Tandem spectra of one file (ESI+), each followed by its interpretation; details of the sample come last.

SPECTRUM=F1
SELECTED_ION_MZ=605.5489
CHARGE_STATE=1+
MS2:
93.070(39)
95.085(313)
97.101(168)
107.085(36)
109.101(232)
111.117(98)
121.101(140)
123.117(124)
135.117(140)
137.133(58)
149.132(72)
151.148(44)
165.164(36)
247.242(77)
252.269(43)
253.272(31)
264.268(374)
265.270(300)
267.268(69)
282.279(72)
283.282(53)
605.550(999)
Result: Ion formula probably C39H73O4+. A better scan would help confirm this. RT 24.1 min.
Peak assignments: m/z 93.070 C7H9+; m/z 95.085 C7H11+; m/z 97.101 C7H13+; m/z 107.085 C8H11+; m/z 109.101 C8H13+; m/z 111.117 C8H15+; m/z 121.101 C9H13+; m/z 123.117 C9H15+; m/z 135.117 C10H15+; m/z 137.133 C10H17+; m/z 149.132 C11H17+; m/z 151.148 C11H19+; m/z 165.164 C12H21+; m/z 247.242 C18H31+; m/z 267.268 C18H35O+; m/z 605.550 C39H73O4+ precursor

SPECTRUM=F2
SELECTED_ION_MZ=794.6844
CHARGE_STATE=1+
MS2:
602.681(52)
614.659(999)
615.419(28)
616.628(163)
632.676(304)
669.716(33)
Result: Likely the lipid HexCer 42:1;O2 (C48H93NO8, [M+H-H2O]+). RT 24.2 min.
Peak assignments: m/z 614.659 C43H84N+ (loss of C5H8O7)

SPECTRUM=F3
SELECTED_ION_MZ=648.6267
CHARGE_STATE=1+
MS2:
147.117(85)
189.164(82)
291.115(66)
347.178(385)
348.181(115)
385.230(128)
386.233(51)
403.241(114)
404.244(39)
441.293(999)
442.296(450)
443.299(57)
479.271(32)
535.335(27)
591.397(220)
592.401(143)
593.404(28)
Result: Composition C42H82NO3+; not identified further. A better scan would help confirm this. RT 24.4 min.

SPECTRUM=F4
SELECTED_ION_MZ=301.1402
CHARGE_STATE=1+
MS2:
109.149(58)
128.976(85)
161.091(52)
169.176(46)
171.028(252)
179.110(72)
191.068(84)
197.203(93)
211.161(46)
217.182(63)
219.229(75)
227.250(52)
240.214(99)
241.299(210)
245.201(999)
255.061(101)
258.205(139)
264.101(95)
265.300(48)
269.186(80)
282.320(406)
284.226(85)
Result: Ion formula probably C16H22NaO4+. A better scan would help confirm this. RT 24.5 min.

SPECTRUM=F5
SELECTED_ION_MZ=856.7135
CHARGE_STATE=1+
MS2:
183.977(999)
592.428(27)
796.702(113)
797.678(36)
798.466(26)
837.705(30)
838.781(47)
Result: Ion formula probably C50H99NO7P+. A better scan would help confirm this. RT 24.5 min.

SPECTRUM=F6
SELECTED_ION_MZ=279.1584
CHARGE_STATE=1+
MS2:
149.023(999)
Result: C16H23O4+; most likely C16H22O4 as [M+H]+. No structure assigned. Class: Benzene and substituted derivatives. A better scan would help confirm this. RT 24.5 min.
Peak assignments: m/z 149.023 C8H5O3+ (loss of C8H18O)
Structure candidates for C16H22O4 [M+H]+, most likely first: Dibutyl phthalate, CCCCOC(=O)c1ccccc1C(=O)OCCCC, p=0.25; Diisobutyl phthalate, CC(C)COC(=O)c1ccccc1C(=O)OCC(C)C, p=0.07; Octyl hydrogen phthalate, CCCCCCCCOC(=O)c1ccccc1C(=O)O, p=0.05; other, p=0.63

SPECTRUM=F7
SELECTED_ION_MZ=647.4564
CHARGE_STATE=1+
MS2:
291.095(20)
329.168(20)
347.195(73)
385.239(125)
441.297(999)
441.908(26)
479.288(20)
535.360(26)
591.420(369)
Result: Composition C42H64O3P+; not identified further. A better scan would help confirm this. RT 24.6 min.

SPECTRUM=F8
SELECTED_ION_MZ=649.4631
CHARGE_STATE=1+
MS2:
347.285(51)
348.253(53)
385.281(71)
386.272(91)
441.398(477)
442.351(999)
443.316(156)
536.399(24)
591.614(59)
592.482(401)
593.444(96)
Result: Ion formula probably C42H64O3P+. The selected precursor is its M+2 isotope peak. RT 24.6 min.

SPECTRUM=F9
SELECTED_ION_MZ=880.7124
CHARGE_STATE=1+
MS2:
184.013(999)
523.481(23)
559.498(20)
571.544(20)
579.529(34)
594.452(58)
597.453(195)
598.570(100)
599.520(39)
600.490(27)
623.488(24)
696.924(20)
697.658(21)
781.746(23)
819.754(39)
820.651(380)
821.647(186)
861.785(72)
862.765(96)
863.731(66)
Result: Likely the lipid PC O-44:4 (C52H98NO7P, [M+H]+). A better scan would help confirm this. RT 24.7 min.
Peak assignments: m/z 597.453 C34H64NO5P+•

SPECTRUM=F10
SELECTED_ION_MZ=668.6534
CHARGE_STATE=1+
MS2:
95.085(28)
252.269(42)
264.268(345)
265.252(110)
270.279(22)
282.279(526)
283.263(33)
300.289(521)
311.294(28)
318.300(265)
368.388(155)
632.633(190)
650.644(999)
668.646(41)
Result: Likely the lipid Cer 42:0;O3 (C42H85NO4, [M+H]+). RT 24.7 min.
Peak assignments: m/z 252.269 C17H34N+; m/z 264.268 C18H34N+; m/z 265.252 C18H33O+; m/z 282.279 C18H36NO+; m/z 300.289 C18H38NO2+; m/z 318.300 C18H40NO3+; m/z 368.388 C24H50NO+; m/z 632.633 C42H82NO2+ (loss of 2 H2O); m/z 650.644 C42H84NO3+ (loss of H2O)

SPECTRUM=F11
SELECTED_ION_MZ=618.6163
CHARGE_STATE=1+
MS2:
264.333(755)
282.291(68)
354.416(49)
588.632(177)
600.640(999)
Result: Ion formula probably C41H80NO2+. A better scan would help confirm this. Some main peaks are unassigned, so the spectrum may be mixed. RT 24.7 min.

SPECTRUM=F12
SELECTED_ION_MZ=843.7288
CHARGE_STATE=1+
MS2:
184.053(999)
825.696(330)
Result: A weak lead: SM 44:1;O2, C49H99N2O6P, [M+H]+. RT 24.9 min.

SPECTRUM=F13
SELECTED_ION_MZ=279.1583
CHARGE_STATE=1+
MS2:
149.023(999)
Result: C16H23O4+; most likely C16H22O4 as [M+H]+. No structure assigned. Class: Benzene and substituted derivatives. A better scan would help confirm this. RT 24.9 min.
Peak assignments: m/z 149.023 C8H5O3+ (loss of C8H18O)
Structure candidates for C16H22O4 [M+H]+, most likely first: Dibutyl phthalate, CCCCOC(=O)c1ccccc1C(=O)OCCCC, p=0.25; Diisobutyl phthalate, CC(C)COC(=O)c1ccccc1C(=O)OCC(C)C, p=0.06; Octyl hydrogen phthalate, CCCCCCCCOC(=O)c1ccccc1C(=O)O, p=0.04; other, p=0.65

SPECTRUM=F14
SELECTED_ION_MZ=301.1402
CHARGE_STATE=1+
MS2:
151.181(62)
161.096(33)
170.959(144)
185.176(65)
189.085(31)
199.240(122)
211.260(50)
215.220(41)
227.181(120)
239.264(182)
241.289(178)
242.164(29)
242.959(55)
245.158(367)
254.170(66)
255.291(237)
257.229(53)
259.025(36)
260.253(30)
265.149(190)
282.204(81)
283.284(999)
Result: Composition C16H22NaO4+; not identified further. Another ion of the same compound would help confirm this. RT 24.9 min.

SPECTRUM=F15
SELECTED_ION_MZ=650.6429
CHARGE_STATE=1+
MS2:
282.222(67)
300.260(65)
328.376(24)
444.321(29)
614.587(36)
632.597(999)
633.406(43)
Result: Composition C42H84NO3+; not identified further. A better scan would help confirm this. Some main peaks are unassigned, so the spectrum may be mixed. RT 25.0 min.

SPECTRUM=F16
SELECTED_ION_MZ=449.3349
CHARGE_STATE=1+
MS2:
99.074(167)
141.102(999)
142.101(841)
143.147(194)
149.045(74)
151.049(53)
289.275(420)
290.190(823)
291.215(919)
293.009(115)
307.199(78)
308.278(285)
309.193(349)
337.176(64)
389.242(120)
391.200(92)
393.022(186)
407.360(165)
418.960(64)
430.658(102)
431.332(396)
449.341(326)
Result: Ion formula probably C26H45N2O4+. A better scan would help confirm this. RT 25.0 min.

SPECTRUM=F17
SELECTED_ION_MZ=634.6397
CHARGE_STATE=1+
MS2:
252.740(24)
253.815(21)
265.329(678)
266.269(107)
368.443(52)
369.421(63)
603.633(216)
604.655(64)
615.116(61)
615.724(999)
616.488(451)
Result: Ion formula probably C42H82NO2+. The selected precursor is its M+2 isotope peak. RT 25.1 min.

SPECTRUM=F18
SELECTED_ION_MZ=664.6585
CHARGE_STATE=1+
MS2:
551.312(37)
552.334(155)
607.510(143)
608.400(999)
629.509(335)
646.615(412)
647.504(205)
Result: Ion formula probably C43H86NO3+. A better scan would help confirm this. Some main peaks are unassigned, so the spectrum may be mixed. RT 25.4 min.

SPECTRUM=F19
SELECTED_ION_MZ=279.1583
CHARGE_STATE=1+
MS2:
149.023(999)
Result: C16H23O4+; most likely C16H22O4 as [M+H]+. No structure assigned. Class: Benzene and substituted derivatives. A better scan would help confirm this. RT 25.4 min.
Peak assignments: m/z 149.023 C8H5O3+ (loss of C8H18O)
Structure candidates for C16H22O4 [M+H]+, most likely first: Dibutyl phthalate, CCCCOC(=O)c1ccccc1C(=O)OCCCC, p=0.25; Diisobutyl phthalate, CC(C)COC(=O)c1ccccc1C(=O)OCC(C)C, p=0.07; Octyl hydrogen phthalate, CCCCCCCCOC(=O)c1ccccc1C(=O)O, p=0.05; other, p=0.63

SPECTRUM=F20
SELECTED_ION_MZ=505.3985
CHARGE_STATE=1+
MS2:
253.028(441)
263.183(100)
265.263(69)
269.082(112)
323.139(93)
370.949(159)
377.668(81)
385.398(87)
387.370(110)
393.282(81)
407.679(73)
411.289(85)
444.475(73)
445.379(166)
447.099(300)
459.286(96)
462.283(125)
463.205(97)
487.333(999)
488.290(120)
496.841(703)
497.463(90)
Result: Ion formula probably C30H53N2O4+. A better scan would help confirm this. Some main peaks are unassigned, so the spectrum may be mixed. RT 25.6 min.

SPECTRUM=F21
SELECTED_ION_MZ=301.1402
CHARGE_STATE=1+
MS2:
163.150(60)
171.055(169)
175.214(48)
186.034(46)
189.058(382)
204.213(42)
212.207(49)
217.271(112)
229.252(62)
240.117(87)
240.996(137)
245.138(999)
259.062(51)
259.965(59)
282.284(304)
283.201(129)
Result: Ion formula probably C16H22NaO4+. A better scan would help confirm this. RT 25.6 min.

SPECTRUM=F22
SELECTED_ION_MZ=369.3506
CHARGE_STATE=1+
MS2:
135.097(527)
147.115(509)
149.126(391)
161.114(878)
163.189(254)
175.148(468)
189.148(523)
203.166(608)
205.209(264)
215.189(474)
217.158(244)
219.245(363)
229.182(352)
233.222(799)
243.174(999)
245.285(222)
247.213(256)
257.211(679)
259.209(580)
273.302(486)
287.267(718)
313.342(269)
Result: Composition C27H45+; not identified further. A better scan would help confirm this. Some main peaks are unassigned, so the spectrum may be mixed. RT 25.7 min.

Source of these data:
Sample origin: Homo sapiens
Run details: method: LC-MS positive mode, Orbitrap Velos, CSH column; extract: modified Folch chloroform/methanol; material: plasma
Study: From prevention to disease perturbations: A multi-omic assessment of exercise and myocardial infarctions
